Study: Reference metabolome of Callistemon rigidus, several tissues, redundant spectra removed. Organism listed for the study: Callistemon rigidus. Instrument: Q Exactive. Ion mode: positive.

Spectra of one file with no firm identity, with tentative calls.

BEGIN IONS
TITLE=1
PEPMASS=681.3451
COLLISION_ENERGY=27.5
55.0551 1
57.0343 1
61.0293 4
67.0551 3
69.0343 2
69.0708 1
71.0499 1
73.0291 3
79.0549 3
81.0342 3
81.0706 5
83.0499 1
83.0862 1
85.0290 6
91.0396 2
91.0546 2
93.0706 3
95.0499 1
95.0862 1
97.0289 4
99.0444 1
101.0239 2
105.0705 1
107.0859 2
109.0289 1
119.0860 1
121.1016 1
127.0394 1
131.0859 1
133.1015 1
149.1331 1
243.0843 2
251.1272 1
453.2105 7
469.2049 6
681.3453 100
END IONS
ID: Likely formula C33H54O13 ([M+Na]+, ion C33H54NaO13+).
Peak formulas, by exact mass: 55.0551: C4H7+; 57.0343: C3H5O+; 61.0293: C2H5O2+; 67.0551: C5H7+; 69.0343: C4H5O+; 69.0708: C5H9+; 71.0499: C4H7O+; 73.0291: C3H5O2+; 79.0549: C6H7+; 81.0342: C5H5O+; 81.0706: C6H9+; 83.0499: C5H7O+; 83.0862: C6H11+; 85.0290: C4H5O2+; 91.0396: C3H7O3+; 91.0546: C7H7+; 93.0706: C7H9+; 95.0499: C6H7O+; 95.0862: C7H11+; 97.0289: C5H5O2+; 99.0444: C5H7O2+; 101.0239: C4H5O3+; 105.0705: C8H9+; 107.0859: C8H11+; 109.0289: C6H5O2+; 119.0860: C9H11+; 121.1016: C9H13+; 127.0394: C6H7O3+; 131.0859: C10H11+; 133.1015: C10H13+; 149.1331: C11H17+; 243.0843: C9H16NaO6+; 251.1272: C14H19O4+; 453.2105: C21H34NaO9+; 469.2049: C21H34NaO10+; 681.3453: C33H54NaO13+ (precursor)

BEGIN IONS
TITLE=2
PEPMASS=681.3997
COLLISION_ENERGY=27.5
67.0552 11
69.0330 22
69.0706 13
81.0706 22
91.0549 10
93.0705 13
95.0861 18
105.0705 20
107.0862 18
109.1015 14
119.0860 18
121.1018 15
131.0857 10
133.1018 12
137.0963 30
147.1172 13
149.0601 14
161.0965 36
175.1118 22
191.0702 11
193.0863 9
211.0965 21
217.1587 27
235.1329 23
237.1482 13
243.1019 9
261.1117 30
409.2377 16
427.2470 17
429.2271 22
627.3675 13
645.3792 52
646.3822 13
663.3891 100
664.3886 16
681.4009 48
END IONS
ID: Tentative composition C40H57O9+.
Peak formulas, by exact mass: 67.0552: C5H7+; 69.0330: C4H5O+; 69.0706: C5H9+; 81.0706: C6H9+; 91.0549: C7H7+; 93.0705: C7H9+; 95.0861: C7H11+; 105.0705: C8H9+; 107.0862: C8H11+; 109.1015: C8H13+; 119.0860: C9H11+; 121.1018: C9H13+; 131.0857: C10H11+; 133.1018: C10H13+; 137.0963: C9H13O+; 147.1172: C11H15+; 149.0601: C9H9O2+; 161.0965: C11H13O+; 175.1118: C12H15O+; 191.0702: C11H11O3+; 193.0863: C11H13O3+; 211.0965: C11H15O4+; 217.1587: C15H21O+; 235.1329: C14H19O3+; 237.1482: C14H21O3+; 243.1019: C15H15O3+; 261.1117: C15H17O4+; 409.2377: C26H33O4+; 427.2470: C26H35O5+; 429.2271: C25H33O6+; 627.3675: C40H51O6+; 645.3792: C40H53O7+; 663.3891: C40H55O8+; 681.4009: C40H57O9+ (precursor)

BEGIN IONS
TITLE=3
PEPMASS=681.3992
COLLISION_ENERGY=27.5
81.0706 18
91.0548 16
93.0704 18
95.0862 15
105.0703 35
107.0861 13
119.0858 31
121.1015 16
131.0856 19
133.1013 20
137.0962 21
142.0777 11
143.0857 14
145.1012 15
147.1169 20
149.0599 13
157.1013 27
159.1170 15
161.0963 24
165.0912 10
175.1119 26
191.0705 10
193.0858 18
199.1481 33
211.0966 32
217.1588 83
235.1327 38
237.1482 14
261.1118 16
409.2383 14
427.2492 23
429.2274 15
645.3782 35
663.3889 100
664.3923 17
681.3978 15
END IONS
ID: Tentative composition C40H57O9+.
Peak formulas, by exact mass: 81.0706: C6H9+; 91.0548: C7H7+; 93.0704: C7H9+; 95.0862: C7H11+; 105.0703: C8H9+; 107.0861: C8H11+; 119.0858: C9H11+; 121.1015: C9H13+; 131.0856: C10H11+; 133.1013: C10H13+; 137.0962: C9H13O+; 142.0777: C11H10+•; 143.0857: C11H11+; 145.1012: C11H13+; 147.1169: C11H15+; 149.0599: C9H9O2+; 157.1013: C12H13+; 159.1170: C12H15+; 161.0963: C11H13O+; 165.0912: C10H13O2+; 175.1119: C12H15O+; 191.0705: C11H11O3+; 193.0858: C11H13O3+; 199.1481: C15H19+; 211.0966: C11H15O4+; 217.1588: C15H21O+; 235.1327: C14H19O3+; 237.1482: C14H21O3+; 261.1118: C15H17O4+; 409.2383: C26H33O4+; 427.2492: C26H35O5+; 429.2274: C25H33O6+; 645.3782: C40H53O7+; 663.3889: C40H55O8+; 681.3978: C40H57O9+ (precursor)

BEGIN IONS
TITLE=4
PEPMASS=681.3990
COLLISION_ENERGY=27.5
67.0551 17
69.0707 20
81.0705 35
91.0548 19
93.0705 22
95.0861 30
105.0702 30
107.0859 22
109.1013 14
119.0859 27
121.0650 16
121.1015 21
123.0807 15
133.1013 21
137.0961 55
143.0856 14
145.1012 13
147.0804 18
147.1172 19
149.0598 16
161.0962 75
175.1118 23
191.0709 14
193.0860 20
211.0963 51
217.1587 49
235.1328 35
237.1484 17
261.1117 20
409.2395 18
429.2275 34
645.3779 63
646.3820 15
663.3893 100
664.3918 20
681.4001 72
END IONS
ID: Tentative composition C40H57O9+.
Peak formulas, by exact mass: 67.0551: C5H7+; 69.0707: C5H9+; 81.0705: C6H9+; 91.0548: C7H7+; 93.0705: C7H9+; 95.0861: C7H11+; 105.0702: C8H9+; 107.0859: C8H11+; 109.1013: C8H13+; 119.0859: C9H11+; 121.0650: C8H9O+; 121.1015: C9H13+; 123.0807: C8H11O+; 133.1013: C10H13+; 137.0961: C9H13O+; 143.0856: C11H11+; 145.1012: C11H13+; 147.0804: C10H11O+; 147.1172: C11H15+; 149.0598: C9H9O2+; 161.0962: C11H13O+; 175.1118: C12H15O+; 191.0709: C11H11O3+; 193.0860: C11H13O3+; 211.0963: C11H15O4+; 217.1587: C15H21O+; 235.1328: C14H19O3+; 237.1484: C14H21O3+; 261.1117: C15H17O4+; 429.2275: C25H33O6+; 645.3779: C40H53O7+; 663.3893: C40H55O8+; 681.4001: C40H57O9+ (precursor)

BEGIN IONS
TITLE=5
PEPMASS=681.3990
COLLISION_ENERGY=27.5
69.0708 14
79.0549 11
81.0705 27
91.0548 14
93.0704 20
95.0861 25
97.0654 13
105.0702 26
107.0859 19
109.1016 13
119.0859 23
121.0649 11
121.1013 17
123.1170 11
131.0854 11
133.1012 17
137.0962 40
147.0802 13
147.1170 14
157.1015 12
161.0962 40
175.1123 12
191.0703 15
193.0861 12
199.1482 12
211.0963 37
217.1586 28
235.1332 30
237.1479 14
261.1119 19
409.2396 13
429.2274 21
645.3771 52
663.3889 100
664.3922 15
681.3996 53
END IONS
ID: Tentative composition C40H57O9+.
Peak formulas, by exact mass: 69.0708: C5H9+; 79.0549: C6H7+; 81.0705: C6H9+; 91.0548: C7H7+; 93.0704: C7H9+; 95.0861: C7H11+; 97.0654: C6H9O+; 105.0702: C8H9+; 107.0859: C8H11+; 109.1016: C8H13+; 119.0859: C9H11+; 121.0649: C8H9O+; 121.1013: C9H13+; 123.1170: C9H15+; 131.0854: C10H11+; 133.1012: C10H13+; 137.0962: C9H13O+; 147.0802: C10H11O+; 147.1170: C11H15+; 157.1015: C12H13+; 161.0962: C11H13O+; 175.1123: C12H15O+; 191.0703: C11H11O3+; 193.0861: C11H13O3+; 199.1482: C15H19+; 211.0963: C11H15O4+; 217.1586: C15H21O+; 235.1332: C14H19O3+; 237.1479: C14H21O3+; 261.1119: C15H17O4+; 429.2274: C25H33O6+; 645.3771: C40H53O7+; 663.3889: C40H55O8+; 681.3996: C40H57O9+ (precursor)

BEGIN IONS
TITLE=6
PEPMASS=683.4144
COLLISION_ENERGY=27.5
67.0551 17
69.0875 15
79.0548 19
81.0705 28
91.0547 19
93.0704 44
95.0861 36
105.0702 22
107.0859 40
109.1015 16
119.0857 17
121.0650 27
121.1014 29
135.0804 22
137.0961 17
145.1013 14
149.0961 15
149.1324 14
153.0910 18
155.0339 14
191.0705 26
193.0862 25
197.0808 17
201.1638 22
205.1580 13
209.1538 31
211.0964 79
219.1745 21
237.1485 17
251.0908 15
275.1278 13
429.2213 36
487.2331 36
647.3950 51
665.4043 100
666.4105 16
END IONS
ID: Precursor loses H2O to 665.4043, 2 H2O to 647.3950. Formula candidates: C40H59O9+ 0.86. The first would be C40H58O9 as [M+H]+. Under C40H59O9+: fragment formulas: 665.4043 C40H57O8+, 647.3950 C40H55O7+, 487.2331 C27H35O8+, 275.1278 C16H19O4+, 251.0908 C13H15O5+, 237.1485 C14H21O3+, 219.1745 C15H23O+, 211.0964 C11H15O4+, 209.1538 C13H21O2+, 205.1580 C14H21O+, 201.1638 C15H21+, 197.0808 C10H13O4+, 193.0862 C11H13O3+, 191.0705 C11H11O3+, 155.0339 C7H7O4+, 153.0910 C9H13O2+, 149.1324 C11H17+, 149.0961 C10H13O+, 145.1013 C11H13+, 137.0961 C9H13O+, 135.0804 C9H11O+, 121.1014 C9H13+, 121.0650 C8H9O+, 119.0857 C9H11+, 109.1015 C8H13+, 107.0859 C8H11+, 105.0702 C8H9+, 95.0861 C7H11+, 93.0704 C7H9+, 91.0547 C7H7+, 81.0705 C6H9+, 79.0548 C6H7+, 67.0551 C5H7+.

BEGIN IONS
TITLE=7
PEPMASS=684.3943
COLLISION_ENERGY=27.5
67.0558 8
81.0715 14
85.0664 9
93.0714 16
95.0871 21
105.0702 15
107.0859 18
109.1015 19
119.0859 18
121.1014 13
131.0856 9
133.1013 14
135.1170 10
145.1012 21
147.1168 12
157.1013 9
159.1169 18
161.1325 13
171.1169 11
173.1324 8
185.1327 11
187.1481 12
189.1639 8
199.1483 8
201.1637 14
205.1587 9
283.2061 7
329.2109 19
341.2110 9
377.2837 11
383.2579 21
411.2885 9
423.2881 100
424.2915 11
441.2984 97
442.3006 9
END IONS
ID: Likely formula C35H54O12 ([M+NH4]+, ion C35H58NO12+).

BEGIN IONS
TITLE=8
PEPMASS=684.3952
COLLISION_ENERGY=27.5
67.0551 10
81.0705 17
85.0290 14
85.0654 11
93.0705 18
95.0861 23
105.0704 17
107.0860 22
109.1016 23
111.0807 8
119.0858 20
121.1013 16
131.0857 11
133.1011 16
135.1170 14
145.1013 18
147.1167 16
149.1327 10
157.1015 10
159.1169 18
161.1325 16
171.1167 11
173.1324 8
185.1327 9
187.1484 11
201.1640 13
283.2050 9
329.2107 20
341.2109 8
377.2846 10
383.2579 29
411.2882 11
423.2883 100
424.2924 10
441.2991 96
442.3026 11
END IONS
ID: Likely formula C35H54O12 ([M+NH4]+, ion C35H58NO12+).
Peak formulas, by exact mass: 67.0551: C5H7+; 81.0705: C6H9+; 85.0290: C4H5O2+; 85.0654: C5H9O+; 93.0705: C7H9+; 95.0861: C7H11+; 105.0704: C8H9+; 107.0860: C8H11+; 109.1016: C8H13+; 111.0807: C7H11O+; 119.0858: C9H11+; 121.1013: C9H13+; 131.0857: C10H11+; 133.1011: C10H13+; 135.1170: C10H15+; 145.1013: C11H13+; 147.1167: C11H15+; 149.1327: C11H17+; 157.1015: C12H13+; 159.1169: C12H15+; 161.1325: C12H17+; 171.1167: C13H15+; 173.1324: C13H17+; 185.1327: C14H17+; 187.1484: C14H19+; 201.1640: C15H21+; 283.2050: C20H27O+; 329.2107: C21H29O3+; 341.2109: C22H29O3+; 383.2579: C25H35O3+; 441.2991: C28H41O4+

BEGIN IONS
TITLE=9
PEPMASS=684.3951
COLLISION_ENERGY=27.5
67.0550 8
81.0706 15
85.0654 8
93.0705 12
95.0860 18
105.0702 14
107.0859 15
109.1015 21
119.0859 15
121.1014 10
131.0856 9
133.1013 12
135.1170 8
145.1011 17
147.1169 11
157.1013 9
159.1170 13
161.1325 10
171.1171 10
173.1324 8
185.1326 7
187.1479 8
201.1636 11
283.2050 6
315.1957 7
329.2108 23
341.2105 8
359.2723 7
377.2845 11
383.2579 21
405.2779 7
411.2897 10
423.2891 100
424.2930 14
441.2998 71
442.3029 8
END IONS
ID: Likely formula C35H54O12 ([M+NH4]+, ion C35H58NO12+).
Peak formulas, by exact mass: 67.0550: C5H7+; 81.0706: C6H9+; 85.0654: C5H9O+; 93.0705: C7H9+; 95.0860: C7H11+; 105.0702: C8H9+; 107.0859: C8H11+; 109.1015: C8H13+; 119.0859: C9H11+; 121.1014: C9H13+; 131.0856: C10H11+; 133.1013: C10H13+; 135.1170: C10H15+; 145.1011: C11H13+; 147.1169: C11H15+; 157.1013: C12H13+; 159.1170: C12H15+; 161.1325: C12H17+; 171.1171: C13H15+; 173.1324: C13H17+; 185.1326: C14H17+; 187.1479: C14H19+; 201.1636: C15H21+; 283.2050: C20H27O+; 315.1957: C20H27O3+; 329.2108: C21H29O3+; 341.2105: C22H29O3+; 383.2579: C25H35O3+; 411.2897: C27H39O3+; 441.2998: C28H41O4+

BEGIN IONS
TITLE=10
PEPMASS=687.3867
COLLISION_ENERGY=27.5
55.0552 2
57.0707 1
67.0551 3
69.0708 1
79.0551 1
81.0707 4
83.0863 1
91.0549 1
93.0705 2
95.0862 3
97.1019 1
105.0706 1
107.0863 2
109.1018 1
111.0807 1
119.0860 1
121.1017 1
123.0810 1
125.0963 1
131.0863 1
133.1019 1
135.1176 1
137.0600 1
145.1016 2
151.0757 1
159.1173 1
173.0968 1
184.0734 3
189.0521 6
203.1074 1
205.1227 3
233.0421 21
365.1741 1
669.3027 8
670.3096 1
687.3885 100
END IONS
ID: Tentative composition C40H56NaO8+. Class: Prenol lipids.
Peak formulas, by exact mass: 55.0552: C4H7+; 67.0551: C5H7+; 69.0708: C5H9+; 79.0551: C6H7+; 81.0707: C6H9+; 83.0863: C6H11+; 91.0549: C7H7+; 93.0705: C7H9+; 95.0862: C7H11+; 105.0706: C8H9+; 107.0863: C8H11+; 109.1018: C8H13+; 119.0860: C9H11+; 121.1017: C9H13+; 123.0810: C8H11O+; 131.0863: C10H11+; 133.1019: C10H13+; 135.1176: C10H15+; 137.0600: C8H9O2+; 145.1016: C11H13+; 173.0968: C12H13O+; 184.0734: C9H12O4+•; 189.0521: C9H10NaO3+; 203.1074: C13H15O2+; 205.1227: C13H17O2+; 233.0421: C10H10NaO5+; 687.3885: C40H56NaO8+ (precursor)

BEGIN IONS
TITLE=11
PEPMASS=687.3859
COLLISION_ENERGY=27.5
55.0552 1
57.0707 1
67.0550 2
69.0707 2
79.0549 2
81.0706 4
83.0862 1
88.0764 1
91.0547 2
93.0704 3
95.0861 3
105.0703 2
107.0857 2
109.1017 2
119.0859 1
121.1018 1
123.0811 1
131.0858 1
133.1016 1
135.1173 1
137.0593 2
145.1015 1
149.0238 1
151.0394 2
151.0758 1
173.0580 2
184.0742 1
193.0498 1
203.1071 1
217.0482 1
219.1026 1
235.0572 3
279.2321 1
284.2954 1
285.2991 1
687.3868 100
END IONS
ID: Small ions: 151.0758 C9H11O2+, 145.1015 C11H13+, 135.1173 C10H15+, 133.1016 C10H13+, 131.0858 C10H11+, 123.0811 C8H11O+, 121.1018 C9H13+, 119.0859 C9H11+, 109.1017 C8H13+, 107.0857 C8H11+, 105.0703 C8H9+, 95.0861 C7H11+, 93.0704 C7H9+, 91.0547 C7H7+, 83.0862 C6H11+, 79.0549 C6H7+. Often a marker: 91.0547 (benzyl or tropylium); isomers are possible.

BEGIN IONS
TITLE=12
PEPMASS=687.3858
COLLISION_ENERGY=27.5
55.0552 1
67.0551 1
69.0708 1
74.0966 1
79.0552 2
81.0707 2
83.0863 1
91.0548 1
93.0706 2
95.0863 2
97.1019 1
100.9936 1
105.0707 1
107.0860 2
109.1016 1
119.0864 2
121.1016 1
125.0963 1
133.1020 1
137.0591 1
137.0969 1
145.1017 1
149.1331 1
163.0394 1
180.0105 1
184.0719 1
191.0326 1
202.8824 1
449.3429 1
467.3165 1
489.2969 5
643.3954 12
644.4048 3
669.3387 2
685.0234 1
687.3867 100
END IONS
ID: Tentative composition C40H56NaO8+.
Peak formulas, by exact mass: 55.0552: C4H7+; 67.0551: C5H7+; 69.0708: C5H9+; 79.0552: C6H7+; 81.0707: C6H9+; 83.0863: C6H11+; 91.0548: C7H7+; 93.0706: C7H9+; 95.0863: C7H11+; 97.1019: C7H13+; 105.0707: C8H9+; 107.0860: C8H11+; 109.1016: C8H13+; 119.0864: C9H11+; 121.1016: C9H13+; 125.0963: C8H13O+; 133.1020: C10H13+; 137.0591: C8H9O2+; 137.0969: C9H13O+; 145.1017: C11H13+; 149.1331: C11H17+; 163.0394: C9H7O3+; 191.0326: C8H8NaO4+; 449.3429: C31H45O2+; 467.3165: C30H43O4+; 489.2969: C30H42NaO4+; 643.3954: C39H56NaO6+; 687.3867: C40H56NaO8+ (precursor)

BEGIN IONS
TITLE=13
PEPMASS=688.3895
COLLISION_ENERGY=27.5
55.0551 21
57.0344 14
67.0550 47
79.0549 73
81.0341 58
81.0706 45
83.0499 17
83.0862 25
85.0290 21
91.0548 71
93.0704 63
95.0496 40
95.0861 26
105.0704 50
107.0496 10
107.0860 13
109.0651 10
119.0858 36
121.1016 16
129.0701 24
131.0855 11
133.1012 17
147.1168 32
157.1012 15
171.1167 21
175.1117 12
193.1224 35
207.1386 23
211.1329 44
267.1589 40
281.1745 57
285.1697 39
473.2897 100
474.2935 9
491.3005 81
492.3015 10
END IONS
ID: Likely formula C34H54O13 ([M+NH4]+, ion C34H58NO13+).
Peak formulas, by exact mass: 55.0551: C4H7+; 57.0344: C3H5O+; 67.0550: C5H7+; 79.0549: C6H7+; 81.0341: C5H5O+; 81.0706: C6H9+; 83.0499: C5H7O+; 83.0862: C6H11+; 85.0290: C4H5O2+; 91.0548: C7H7+; 93.0704: C7H9+; 95.0496: C6H7O+; 95.0861: C7H11+; 105.0704: C8H9+; 107.0496: C7H7O+; 107.0860: C8H11+; 109.0651: C7H9O+; 119.0858: C9H11+; 121.1016: C9H13+; 129.0701: C10H9+; 131.0855: C10H11+; 133.1012: C10H13+; 147.1168: C11H15+; 157.1012: C12H13+; 171.1167: C13H15+; 175.1117: C12H15O+; 193.1224: C12H17O2+; 207.1386: C13H19O2+; 211.1329: C12H19O3+; 267.1589: C15H23O4+; 281.1745: C16H25O4+; 285.1697: C15H25O5+; 491.3005: C28H43O7+

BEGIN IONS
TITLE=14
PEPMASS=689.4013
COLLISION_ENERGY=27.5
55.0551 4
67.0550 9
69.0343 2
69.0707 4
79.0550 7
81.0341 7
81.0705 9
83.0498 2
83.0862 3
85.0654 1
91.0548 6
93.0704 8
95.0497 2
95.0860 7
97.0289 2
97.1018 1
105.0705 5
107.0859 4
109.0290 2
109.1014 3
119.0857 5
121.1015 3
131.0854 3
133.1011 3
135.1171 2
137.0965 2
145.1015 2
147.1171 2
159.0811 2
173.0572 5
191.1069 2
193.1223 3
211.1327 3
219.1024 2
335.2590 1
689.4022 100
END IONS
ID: Small ions: 147.1171 C11H15+, 145.1015 C11H13+, 137.0965 C9H13O+, 135.1171 C10H15+, 133.1011 C10H13+, 131.0854 C10H11+, 121.1015 C9H13+, 119.0857 C9H11+, 109.1014 C8H13+, 109.0290 C6H5O2+, 107.0859 C8H11+, 105.0705 C8H9+, 97.1018 C7H13+, 97.0289 C5H5O2+, 95.0860 C7H11+, 95.0497 C6H7O+, 93.0704 C7H9+, 91.0548 C7H7+, 85.0654 C5H9O+, 83.0862 C6H11+, 83.0498 C5H7O+, 81.0705 C6H9+, 81.0341 C5H5O+. Often a marker: 91.0548 (benzyl or tropylium); isomers are possible.

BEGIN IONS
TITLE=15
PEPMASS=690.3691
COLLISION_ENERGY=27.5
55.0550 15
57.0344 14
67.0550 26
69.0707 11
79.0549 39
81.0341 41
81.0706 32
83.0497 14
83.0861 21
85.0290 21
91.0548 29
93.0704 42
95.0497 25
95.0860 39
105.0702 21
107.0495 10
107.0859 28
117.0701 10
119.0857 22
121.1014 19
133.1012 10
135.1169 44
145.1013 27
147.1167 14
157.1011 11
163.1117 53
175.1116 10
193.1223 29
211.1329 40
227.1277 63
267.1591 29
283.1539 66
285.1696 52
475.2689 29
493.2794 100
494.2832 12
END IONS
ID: A weak lead: MGDG 24:5;O4, C33H52O14, [M+NH4]+.
Peak formulas, by exact mass: 55.0550: C4H7+; 57.0344: C3H5O+; 67.0550: C5H7+; 69.0707: C5H9+; 79.0549: C6H7+; 81.0341: C5H5O+; 81.0706: C6H9+; 83.0497: C5H7O+; 83.0861: C6H11+; 85.0290: C4H5O2+; 91.0548: C7H7+; 93.0704: C7H9+; 95.0497: C6H7O+; 95.0860: C7H11+; 105.0702: C8H9+; 107.0495: C7H7O+; 107.0859: C8H11+; 117.0701: C9H9+; 119.0857: C9H11+; 121.1014: C9H13+; 133.1012: C10H13+; 135.1169: C10H15+; 145.1013: C11H13+; 147.1167: C11H15+; 157.1011: C12H13+; 163.1117: C11H15O+; 175.1116: C12H15O+; 193.1223: C12H17O2+; 211.1329: C12H19O3+; 227.1277: C12H19O4+; 267.1591: C15H23O4+; 283.1539: C15H23O5+; 285.1696: C15H25O5+; 493.2794: C27H41O8+

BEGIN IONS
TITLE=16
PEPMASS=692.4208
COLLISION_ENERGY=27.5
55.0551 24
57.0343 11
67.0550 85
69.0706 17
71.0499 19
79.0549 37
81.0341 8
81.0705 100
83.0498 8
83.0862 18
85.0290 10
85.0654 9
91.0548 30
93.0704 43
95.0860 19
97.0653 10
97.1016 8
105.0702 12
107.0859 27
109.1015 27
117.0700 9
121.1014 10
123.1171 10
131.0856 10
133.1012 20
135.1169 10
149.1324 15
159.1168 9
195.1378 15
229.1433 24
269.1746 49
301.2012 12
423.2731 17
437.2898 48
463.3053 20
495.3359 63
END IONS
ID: Tentative composition C34H62NO13+.
Peak formulas, by exact mass: 55.0551: C4H7+; 57.0343: C3H5O+; 67.0550: C5H7+; 69.0706: C5H9+; 71.0499: C4H7O+; 79.0549: C6H7+; 81.0341: C5H5O+; 81.0705: C6H9+; 83.0498: C5H7O+; 83.0862: C6H11+; 85.0290: C4H5O2+; 85.0654: C5H9O+; 91.0548: C7H7+; 93.0704: C7H9+; 95.0860: C7H11+; 97.0653: C6H9O+; 97.1016: C7H13+; 105.0702: C8H9+; 107.0859: C8H11+; 109.1015: C8H13+; 117.0700: C9H9+; 121.1014: C9H13+; 123.1171: C9H15+; 131.0856: C10H11+; 133.1012: C10H13+; 135.1169: C10H15+; 149.1324: C11H17+; 159.1168: C12H15+; 195.1378: C12H19O2+; 229.1433: C12H21O4+; 269.1746: C15H25O4+; 301.2012: C16H29O5+; 437.2898: C25H41O6+; 495.3359: C31H45NO4+•
